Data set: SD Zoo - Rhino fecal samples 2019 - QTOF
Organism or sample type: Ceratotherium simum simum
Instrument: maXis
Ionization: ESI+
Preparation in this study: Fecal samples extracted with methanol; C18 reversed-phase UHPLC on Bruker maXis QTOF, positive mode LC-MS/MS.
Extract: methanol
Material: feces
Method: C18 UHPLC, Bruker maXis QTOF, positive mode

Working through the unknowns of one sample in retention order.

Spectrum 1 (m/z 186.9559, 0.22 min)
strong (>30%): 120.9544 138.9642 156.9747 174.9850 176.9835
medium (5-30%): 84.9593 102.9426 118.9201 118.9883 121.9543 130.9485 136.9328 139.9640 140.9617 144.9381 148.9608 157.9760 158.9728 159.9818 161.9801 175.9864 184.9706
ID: Reads as inorganic or metal-containing ion. (p = 0.80)

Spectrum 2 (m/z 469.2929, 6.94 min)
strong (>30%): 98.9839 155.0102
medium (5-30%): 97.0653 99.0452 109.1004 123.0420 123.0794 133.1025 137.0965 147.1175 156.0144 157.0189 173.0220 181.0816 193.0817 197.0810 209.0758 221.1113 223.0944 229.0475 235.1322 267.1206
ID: Low-mass fragments fit 147.1175 C11H15+, 99.0452 C5H7O2+.

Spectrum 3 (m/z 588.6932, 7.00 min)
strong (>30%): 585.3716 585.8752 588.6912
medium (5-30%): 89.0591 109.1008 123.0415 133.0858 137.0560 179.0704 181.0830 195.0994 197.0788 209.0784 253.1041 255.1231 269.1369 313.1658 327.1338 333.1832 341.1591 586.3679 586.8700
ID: Low-mass fragments fit 109.1008 C8H13+, 89.0591 C4H9O2+.

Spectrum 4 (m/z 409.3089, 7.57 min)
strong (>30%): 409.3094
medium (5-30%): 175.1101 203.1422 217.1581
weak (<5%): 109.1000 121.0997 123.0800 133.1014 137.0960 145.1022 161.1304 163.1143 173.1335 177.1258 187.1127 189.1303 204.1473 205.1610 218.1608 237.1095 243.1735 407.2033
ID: Ion C28H41O2+, likely [M+H]+ of C28H40O2; structure open. A better scan would help confirm this. (p = 0.89).
Peak assignments: 109.1000 C8H13+; 123.0800 C8H11O+; 133.1014 C10H13+; 137.0960 C9H13O+; 145.1022 C11H13+; 173.1335 C13H17+; 187.1127 C13H15O+; 203.1422 C14H19O+; 217.1581 C15H21O+; 243.1735 C17H23O+; 409.3094 precursor
Structure candidates for C28H40O2 [M+H]+, most likely first: CC1CC(=O)CC2(C)C1CCC1(C)C2CC=C2C3=C(CCC(C)(C)C3=O)CCC21C 0.22; CC1(C)CC(=O)C2=C(C1)C1=CCC3C(C)(CCC4C(C)(C)C(=O)CCC43C)C1CC2 0.11; something else 0.67
